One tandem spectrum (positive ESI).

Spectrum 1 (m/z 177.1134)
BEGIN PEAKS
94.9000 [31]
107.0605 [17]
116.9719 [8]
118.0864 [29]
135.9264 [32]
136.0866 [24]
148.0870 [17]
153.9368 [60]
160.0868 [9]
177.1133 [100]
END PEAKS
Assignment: The ion is C9H13N4+. A better scan would help confirm this. Elutes at 726 s.

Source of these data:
Acquired on: Q Exactive Plus
This injection: material: backyard soil; method: C18 reverse phase, positive mode, Q Exactive Plus; extract: methanol/dichloromethane/ethyl acetate/acetonitrile 1:1:1:1; state: AL; setting: city: Pinson
Study: Universtiy of Oklahoma USA soils 2019
Accession: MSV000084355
